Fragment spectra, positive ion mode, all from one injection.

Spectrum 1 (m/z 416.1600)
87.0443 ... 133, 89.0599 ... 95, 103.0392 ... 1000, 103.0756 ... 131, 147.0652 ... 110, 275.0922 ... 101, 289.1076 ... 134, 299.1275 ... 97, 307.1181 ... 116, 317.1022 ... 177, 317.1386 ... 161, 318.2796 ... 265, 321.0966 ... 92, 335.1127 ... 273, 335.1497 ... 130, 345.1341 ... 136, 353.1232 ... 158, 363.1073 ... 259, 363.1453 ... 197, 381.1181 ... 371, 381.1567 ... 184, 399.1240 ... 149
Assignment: Small ions: 147.0652 C6H11O4+, 103.0756 C5H11O2+, 103.0392 C4H7O3+, 89.0599 C4H9O2+, 87.0443 C4H7O2+. RT 224 s.

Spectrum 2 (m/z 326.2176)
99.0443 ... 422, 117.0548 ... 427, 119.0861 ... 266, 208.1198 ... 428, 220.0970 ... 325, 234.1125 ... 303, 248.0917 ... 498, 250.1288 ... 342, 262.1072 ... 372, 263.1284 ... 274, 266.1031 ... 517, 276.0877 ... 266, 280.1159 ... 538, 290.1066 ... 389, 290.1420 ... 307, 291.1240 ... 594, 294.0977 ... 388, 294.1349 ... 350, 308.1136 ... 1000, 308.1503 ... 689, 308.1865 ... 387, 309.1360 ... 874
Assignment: Ion formula probably C14H32NO7+. A better scan would help confirm this. Some main peaks are unassigned, so the spectrum may be mixed. RT 231 s.

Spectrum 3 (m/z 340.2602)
96.0809 ... 205 "C6H10N+", 113.1075 ... 101 "C6H13N2+", 114.0916 ... 216 "C6H12NO+", 209.1653 ... 501 "C12H21N2O+", 226.1919 ... 58 "C12H24N3O+", 227.1759 ... 213 "C12H23N2O2+", 322.1295 ... 34, 322.2494 ... 1000 "C18H32N3O2+ (loss of H2O)", 340.2597 ... 854 "C18H34N3O3+ precursor"
Assignment: [M+H]+ of C18H33N3O3; best candidate, uncertain: O=C1CCCCCNC(=O)CCCCCNC(=O)CCCCCN1. Likely class: Lactams. RT 223 s.
Possible structures (probability): O=C1CCCCCNC(=O)CCCCCNC(=O)CCCCCN1 as [M+H]+ 0.69 | 6-[6-(6-aminohexanoylamino)hexanoylamino]hexanoic acid, NCCCCCC(=O)NCCCCCC(=O)NCCCCCC(=O)O as [M+H-H2O]+ 0.03 | something else 0.28

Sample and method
Source given for the study: environmental samples
MS platform: Q Exactive
Sample metadata: setting: coral reef, Moorea; extract: solid-phase extraction (PPL); material: reef seawater dissolved organic matter (PPL extract)
Data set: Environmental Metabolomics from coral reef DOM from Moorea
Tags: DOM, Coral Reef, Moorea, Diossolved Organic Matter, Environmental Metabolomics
